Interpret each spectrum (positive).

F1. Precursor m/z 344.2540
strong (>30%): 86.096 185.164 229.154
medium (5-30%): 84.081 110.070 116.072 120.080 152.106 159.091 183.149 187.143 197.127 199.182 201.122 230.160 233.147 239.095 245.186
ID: [M+H]+ of C17H33N3O4; a weak lead is Leu-Val-Ile, CCC(C)C(NC(=O)C(NC(=O)C(N)CC(C)C)C(C)C)C(=O)O or something close to it. It comes off at 3.2 min.
Peak assignments: 84.081 C5H10N+; 86.096 C5H12N+; 120.080 C8H10N+; 152.106 C9H14NO+; 159.091 C10H11N2+; 183.149 C10H19N2O+; 185.164 C10H21N2O+; 187.143 C9H19N2O2+; 197.127 C10H17N2O2+; 201.122 C9H17N2O3+; 229.154 C11H21N2O3+; 245.186 C12H25N2O3+ loss of C5H9NO

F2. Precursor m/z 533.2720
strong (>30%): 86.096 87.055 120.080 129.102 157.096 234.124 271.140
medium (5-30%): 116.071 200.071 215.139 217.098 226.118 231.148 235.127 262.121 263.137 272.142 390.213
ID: [M+H]+ of C25H36N6O7; a weak lead is CC(C)C(NC(=O)CN)C(=O)NC(CC(N)=O)C(=O)NC(Cc1ccccc1)C(=O)N1CCCC1C(=O)O or something close to it. It comes off at 3.2 min.
Peak assignments: 86.096 C5H12N+; 87.055 C3H7N2O+; 116.071 C5H10NO2+; 120.080 C8H10N+; 129.102 C6H13N2O+; 157.096 C7H13N2O2+; 215.139 C10H19N2O3+; 226.118 C10H16N3O3+; 231.148 C14H19N2O+; 234.124 C14H18O3+•; 271.140 C11H19N4O4+
Ranked candidates for C25H36N6O7 [M+H]+: CC(C)C(NC(=O)CN)C(=O)NC(CC(N)=O)C(=O)NC(Cc1ccccc1)C(=O)N1CCCC1C(=O)O, p=0.61; not listed, p=0.39

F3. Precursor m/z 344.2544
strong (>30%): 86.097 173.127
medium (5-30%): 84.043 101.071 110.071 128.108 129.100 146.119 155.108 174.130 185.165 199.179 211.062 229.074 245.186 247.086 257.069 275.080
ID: Tentative composition C17H34N3O4+. It comes off at 3.3 min.
Peak assignments: 84.043 C4H6NO+; 86.097 C5H12N+; 101.071 C4H9N2O+; 110.071 C5H8N3+; 173.127 C8H17N2O2+; 185.165 C10H21N2O+; 199.179 C11H23N2O+; 245.186 C12H25N2O3+ loss of C5H9NO
Ranked candidates for C17H33N3O4 [M+H]+: CCCC(N)C(=O)NC(C(=O)NC(C(=O)O)C(C)CC)C(C)CC (in silico), p=0.06; Val-Ile-Leu, CCC(C)C(NC(=O)C(N)C(C)C)C(=O)NC(CC(C)C)C(=O)O, p=0.04; Ile-Ile-Val, CCC(C)C(N)C(=O)NC(C(=O)NC(C(=O)O)C(C)C)C(C)CC, p=0.03; not listed, p=0.87

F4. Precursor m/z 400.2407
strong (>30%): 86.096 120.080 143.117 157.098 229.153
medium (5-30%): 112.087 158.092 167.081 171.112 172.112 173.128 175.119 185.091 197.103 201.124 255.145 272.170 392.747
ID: By mass alone: 173.128 C8H17N2O2+, 172.112 C12H14N+, 171.112 C8H15N2O2+, 167.081 C8H11N2O2+, 120.080 C8H10N+, 86.096 C5H12N+. Often a marker: 120.080 (phenylalanine immonium), 86.096 (leucine or isoleucine immonium); isomers are possible. It comes off at 3.3 min.

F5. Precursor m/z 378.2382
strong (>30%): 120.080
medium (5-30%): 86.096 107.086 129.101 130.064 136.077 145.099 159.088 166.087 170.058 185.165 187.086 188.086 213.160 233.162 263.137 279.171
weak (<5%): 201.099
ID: Likely formula C20H31N3O4 ([M+H]+, ion C20H32N3O4+). It comes off at 3.5 min.
Peak assignments: 86.096 C5H12N+; 107.086 C8H11+; 120.080 C8H10N+; 129.101 C6H13N2O+; 130.064 C9H8N+; 185.165 C10H21N2O+; 187.086 C11H11N2O+; 263.137 C14H19N2O3+
Ranked candidates for C20H31N3O4 [M+H]+: Leu-Val-Phe, CC(C)CC(N)C(=O)NC(C(=O)NC(Cc1ccccc1)C(=O)O)C(C)C, p=0.15; Phe-Leu-Val, CC(C)CC(NC(=O)C(N)Cc1ccccc1)C(=O)NC(C(=O)O)C(C)C, p=0.11; Val-Leu-Phe, CC(C)CC(NC(=O)C(N)C(C)C)C(=O)NC(Cc1ccccc1)C(=O)O, p=0.10; Phe-Ile-Val, CCC(C)C(NC(=O)C(N)Cc1ccccc1)C(=O)NC(C(=O)O)C(C)C, p=0.05; Phe-Val-Ile, CCC(C)C(NC(=O)C(NC(=O)C(N)Cc1ccccc1)C(C)C)C(=O)O, p=0.05; not listed, p=0.54

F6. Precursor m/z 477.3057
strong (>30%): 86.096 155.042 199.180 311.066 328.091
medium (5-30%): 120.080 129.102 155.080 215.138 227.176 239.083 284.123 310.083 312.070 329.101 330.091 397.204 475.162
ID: By mass alone: 129.102 C6H13N2O+, 120.080 C8H10N+, 86.096 C5H12N+. Often a marker: 120.080 (phenylalanine immonium), 86.096 (leucine or isoleucine immonium); isomers are possible. It comes off at 3.6 min.

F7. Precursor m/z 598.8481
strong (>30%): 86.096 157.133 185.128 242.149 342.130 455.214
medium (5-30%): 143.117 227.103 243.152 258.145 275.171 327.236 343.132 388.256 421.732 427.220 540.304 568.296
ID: By mass alone: 157.133 C8H17N2O+, 143.117 C7H15N2O+, 86.096 C5H12N+. Often a marker: 86.096 (leucine or isoleucine immonium); isomers are possible. It comes off at 3.6 min.

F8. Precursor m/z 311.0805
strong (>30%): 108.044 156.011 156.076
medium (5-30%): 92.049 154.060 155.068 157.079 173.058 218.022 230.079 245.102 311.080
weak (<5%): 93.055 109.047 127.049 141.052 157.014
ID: Likely Sulfadimethoxine, COc1cc(NS(=O)(=O)c2ccc(N)cc2)nc(OC)n1 (C12H14N4O4S, [M+H]+). It comes off at 3.9 min.
Peak assignments: 92.049 C6H6N+; 108.044 C6H6NO+; 127.049 C5H7N2O2+; 154.060 C6H8N3O2+; 156.011 C6H6NO2S+; 156.076 C6H10N3O2+; 218.022 C6H8N3O4S+ loss of C6H7N; 245.102 C12H13N4O2+ loss of H2O2S; 311.080 C12H15N4O4S+ (precursor)
Ranked candidates for C12H14N4O4S [M+H]+: Sulfadimethoxine, COc1cc(NS(=O)(=O)c2ccc(N)cc2)nc(OC)n1, p=0.79; sulphamoprine, COc1cc(OC)nc(NS(=O)(=O)c2ccc(N)cc2)n1, p=0.09; Sulfadoxine, COc1ncnc(NS(=O)(=O)c2ccc(N)cc2)c1OC, p=0.05; not listed, p=0.07

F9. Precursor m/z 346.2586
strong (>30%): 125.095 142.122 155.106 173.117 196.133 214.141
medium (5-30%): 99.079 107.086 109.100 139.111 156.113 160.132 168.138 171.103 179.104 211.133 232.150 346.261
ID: Likely formula C18H35NO5 ([M+H]+, ion C18H36NO5+). It comes off at 4.1 min.
Peak assignments: 99.079 C6H11O+; 107.086 C8H11+; 109.100 C8H13+; 125.095 C8H13O+; 139.111 C9H15O+; 142.122 C8H16NO+; 155.106 C9H15O2+; 160.132 C8H18NO2+; 168.138 C10H18NO+; 171.103 C12H13N+•; 173.117 C9H17O3+; 346.261 C18H36NO5+ (precursor)

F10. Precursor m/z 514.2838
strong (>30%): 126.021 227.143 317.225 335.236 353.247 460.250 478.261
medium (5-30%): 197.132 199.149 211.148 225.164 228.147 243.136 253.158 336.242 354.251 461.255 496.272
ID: [M+H]+ of C26H43NO7S; best candidate, uncertain: 7-oxo-taurodeoxycholate, CC(CCC(=O)NCCS(=O)(=O)O)C1CCC2C3C(=O)CC4CC(O)CCC4(C)C3CC(O)C12C. It comes off at 4.1 min.
Peak assignments: 126.021 C2H8NO3S+; 197.132 C15H17+; 211.148 C16H19+; 227.143 C16H19O+; 253.158 C18H21O+; 317.225 C24H29+; 335.236 C24H31O+; 353.247 C24H33O2+; 460.250 C26H38NO4S+ loss of 3 H2O; 478.261 C26H40NO5S+ loss of 2 H2O; 496.272 C26H42NO6S+ loss of H2O
Ranked candidates for C26H43NO7S [M+H]+: 7-oxo-taurodeoxycholate, CC(CCC(=O)NCCS(=O)(=O)O)C1CCC2C3C(=O)CC4CC(O)CCC4(C)C3CC(O)C12C, p=0.69; not listed, p=0.31

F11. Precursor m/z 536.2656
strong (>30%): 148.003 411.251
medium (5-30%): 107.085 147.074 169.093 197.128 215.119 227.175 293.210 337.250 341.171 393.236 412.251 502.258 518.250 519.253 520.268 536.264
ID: Likely formula C26H43NO7S ([M+Na]+, ion C26H43NNaO7S+). It comes off at 4.1 min.
Peak assignments: 107.085 C8H11+; 148.003 C2H7NNaO3S+; 293.210 C18H29O3+; 337.250 C22H34NaO+; 341.171 C19H26NaO4+; 411.251 C21H40NaO4S+; 412.251 C22H38NO4S+; 536.264 C26H43NNaO7S+ (precursor)

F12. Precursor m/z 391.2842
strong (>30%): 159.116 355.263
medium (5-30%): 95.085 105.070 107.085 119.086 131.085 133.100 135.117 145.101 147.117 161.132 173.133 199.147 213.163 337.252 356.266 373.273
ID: Likely formula C24H38O4 ([M+H]+, ion C24H39O4+). It comes off at 4.4 min.
Peak assignments: 95.085 C7H11+; 105.070 C8H9+; 107.085 C8H11+; 131.085 C10H11+; 133.100 C10H13+; 135.117 C10H15+; 145.101 C11H13+; 147.117 C11H15+; 159.116 C12H15+; 161.132 C12H17+; 173.133 C13H17+; 199.147 C15H19+; 213.163 C16H21+; 337.252 C24H33O+ loss of 3 H2O; 373.273 C24H37O3+ loss of H2O
Ranked candidates: CC(CCC(=O)O)C1CCC2C3CC(=O)C4CC(O)CCC4(C)C3CCC12C as [M+H]+, p=0.16; 3beta,7beta-Dihydroxychol-5-en-24-oic Acid, CC(CCC(=O)O)C1CCC2C3C(O)C=C4CC(O)CCC4(C)C3CCC12C as [M+H]+, p=0.06; Muricholic acid, CC(CCC(=O)O)C1CCC2C3C(O)C(O)C4CC(O)CCC4(C)C3CCC12C as [M+H-H2O]+, p=0.04; 12alpha-hydroxy-3-oxo-5beta-cholan-24-oate, CC(CCC(=O)O)C1CCC2C3CCC4CC(=O)CCC4(C)C3CC(O)C12C as [M+H]+, p=0.04; not listed, p=0.70

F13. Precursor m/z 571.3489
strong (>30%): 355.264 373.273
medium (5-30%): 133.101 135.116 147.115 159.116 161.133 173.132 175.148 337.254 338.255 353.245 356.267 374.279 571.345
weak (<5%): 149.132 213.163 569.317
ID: Likely formula C30H50O10 ([M+H]+, ion C30H51O10+). Some main peaks are unassigned, so the spectrum may be mixed. It comes off at 4.4 min.

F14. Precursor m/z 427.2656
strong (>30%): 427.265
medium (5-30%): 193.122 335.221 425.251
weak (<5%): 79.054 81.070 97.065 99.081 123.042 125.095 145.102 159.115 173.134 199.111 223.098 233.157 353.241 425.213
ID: By mass alone: 81.070 C6H9+, 79.054 C6H7+. It comes off at 4.5 min.

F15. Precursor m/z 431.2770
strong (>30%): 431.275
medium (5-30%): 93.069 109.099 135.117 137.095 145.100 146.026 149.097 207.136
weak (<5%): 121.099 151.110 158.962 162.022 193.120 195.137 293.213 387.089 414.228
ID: Tentative composition C24H40NaO5+. It comes off at 4.6 min.

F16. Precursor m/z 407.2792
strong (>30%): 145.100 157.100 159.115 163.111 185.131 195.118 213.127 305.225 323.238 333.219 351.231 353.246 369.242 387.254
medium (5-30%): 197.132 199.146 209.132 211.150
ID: Composition C24H39O5+; not identified further. It comes off at 4.6 min.

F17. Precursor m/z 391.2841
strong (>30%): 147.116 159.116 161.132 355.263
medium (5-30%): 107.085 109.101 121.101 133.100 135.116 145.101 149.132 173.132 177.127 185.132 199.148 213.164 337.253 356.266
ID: Likely formula C24H38O4 ([M+H]+, ion C24H39O4+). It comes off at 4.8 min.
Peak assignments: 107.085 C8H11+; 109.101 C8H13+; 121.101 C9H13+; 133.100 C10H13+; 135.116 C10H15+; 145.101 C11H13+; 147.116 C11H15+; 149.132 C11H17+; 159.116 C12H15+; 161.132 C12H17+; 173.132 C13H17+; 177.127 C12H17O+; 185.132 C14H17+; 199.148 C15H19+; 213.164 C16H21+
Ranked candidates: CC(CCC(=O)O)C1CCC2C3CC(=O)C4CC(O)CCC4(C)C3CCC12C as [M+H]+, p=0.16; 3beta,7beta-Dihydroxychol-5-en-24-oic Acid, CC(CCC(=O)O)C1CCC2C3C(O)C=C4CC(O)CCC4(C)C3CCC12C as [M+H]+, p=0.06; Muricholic acid, CC(CCC(=O)O)C1CCC2C3C(O)C(O)C4CC(O)CCC4(C)C3CCC12C as [M+H-H2O]+, p=0.04; 12alpha-hydroxy-3-oxo-5beta-cholan-24-oate, CC(CCC(=O)O)C1CCC2C3CCC4CC(=O)CCC4(C)C3CC(O)C12C as [M+H]+, p=0.04; not listed, p=0.70

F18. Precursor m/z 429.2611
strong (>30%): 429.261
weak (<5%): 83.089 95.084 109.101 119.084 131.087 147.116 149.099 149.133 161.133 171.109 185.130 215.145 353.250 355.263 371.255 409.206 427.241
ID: Tentative composition C24H38NaO5+. It comes off at 4.9 min.

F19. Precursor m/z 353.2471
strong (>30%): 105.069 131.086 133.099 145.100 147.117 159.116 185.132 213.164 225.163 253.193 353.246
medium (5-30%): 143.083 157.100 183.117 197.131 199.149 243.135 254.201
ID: Composition C24H33O2+; not identified further. A better scan would help confirm this. It comes off at 4.9 min.
Peak assignments: 105.069 C8H9+; 131.086 C10H11+; 145.100 C11H13+; 147.117 C11H15+; 157.100 C12H13+; 159.116 C12H15+; 183.117 C14H15+; 185.132 C14H17+; 197.131 C15H17+; 225.163 C17H21+; 353.246 C24H33O2+ (precursor)

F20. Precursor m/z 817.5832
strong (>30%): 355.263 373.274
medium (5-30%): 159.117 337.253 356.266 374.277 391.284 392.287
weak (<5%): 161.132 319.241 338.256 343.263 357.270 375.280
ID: Composition C48H81O10+; not identified further. It comes off at 5.0 min.

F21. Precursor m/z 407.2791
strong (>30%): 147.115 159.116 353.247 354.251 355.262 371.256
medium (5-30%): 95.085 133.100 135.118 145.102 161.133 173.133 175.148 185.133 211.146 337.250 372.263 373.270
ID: Composition C24H39O5+; not identified further. It comes off at 5.1 min.

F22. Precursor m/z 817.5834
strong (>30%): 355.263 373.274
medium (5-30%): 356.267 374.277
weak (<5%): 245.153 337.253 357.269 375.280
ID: Composition C48H81O10+; not identified further. It comes off at 5.2 min.

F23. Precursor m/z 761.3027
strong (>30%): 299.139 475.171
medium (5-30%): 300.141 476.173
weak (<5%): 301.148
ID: [M+H]+ of C39H44N4O12; a weak lead is Bilirubin glucuronide, C=CC1=C(C)C(=Cc2[nH]c(Cc3[nH]c(C=C4NC(=O)C(C)=C4C=C)c(C)c3CCC(=O)O)c(CCC(=O)OC3OC(C(=O)O)C(O)C(O)C3O)c2C)NC1=O or something close to it. Class: Tetrapyrroles and derivatives. It comes off at 5.5 min.
Peak assignments: 299.139 C20H17N3+•; 475.171 C23H27N2O9+
Ranked candidates for C39H44N4O12 [M+H]+: Bilirubin glucuronide, C=CC1=C(C)C(=Cc2[nH]c(Cc3[nH]c(C=C4NC(=O)C(C)=C4C=C)c(C)c3CCC(=O)O)c(CCC(=O)OC3OC(C(=O)O)C(O)C(O)C3O)c2C)NC1=O, p=0.23; mono(glucosyluronic acid)bilirubin, C=CC1=C(C)C(=Cc2[nH]c(Cc3[nH]c(C=C4NC(=O)C(C)=C4C=C)c(C)c3CCC(=O)OC3OC(C(=O)O)C(O)C(O)C3O)c(CCC(=O)O)c2C)NC1=O, p=0.21; C=CC1=C(C)C(=Cc2[nH]c(Cc3[nH]c(C=C4NC(=O)C(C)=C4C=C)c(C)c3CCC(=O)O)c(CCC(=O)OC3C(O)C(O)OC(C(=O)O)C3O)c2C)NC1=O, p=0.03; C=CC1=C(C)C(=Cc2[nH]c(Cc3[nH]c(C=C4NC(=O)C(C)=C4C=C)c(C)c3CCC(=O)O)c(CCC(=O)OC3C(O)OC(C(=O)O)C(O)C3O)c2C)NC1=O, p=0.03; not listed, p=0.50

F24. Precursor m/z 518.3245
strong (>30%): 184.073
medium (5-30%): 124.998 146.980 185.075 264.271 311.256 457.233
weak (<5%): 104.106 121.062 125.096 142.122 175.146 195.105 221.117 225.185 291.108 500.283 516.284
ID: Likely the lipid LPC 18:3 (C26H48NO7P, [M+H]+). It comes off at 5.9 min.
Peak assignments: 184.073 C5H15NO4P+

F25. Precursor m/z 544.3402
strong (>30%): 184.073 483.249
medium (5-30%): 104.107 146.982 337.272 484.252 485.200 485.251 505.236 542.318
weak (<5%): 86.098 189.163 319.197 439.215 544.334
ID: Composition C28H51NO7P+; not identified further. A better scan would help confirm this. Some main peaks are unassigned, so the spectrum may be mixed. It comes off at 6.2 min.

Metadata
Sample origin: Mus musculus
Instrument: maXis
Preparation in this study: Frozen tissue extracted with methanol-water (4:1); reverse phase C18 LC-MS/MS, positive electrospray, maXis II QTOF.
Medium: protein restricted
Treatment: gavage of labeled Tyr-CA
Material: small intestine
Method: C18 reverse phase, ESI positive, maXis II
Extract: methanol-water (4:1)
Latitude and longitude as deposited: 32.88 N, 117.23 W
Sex: female
Study: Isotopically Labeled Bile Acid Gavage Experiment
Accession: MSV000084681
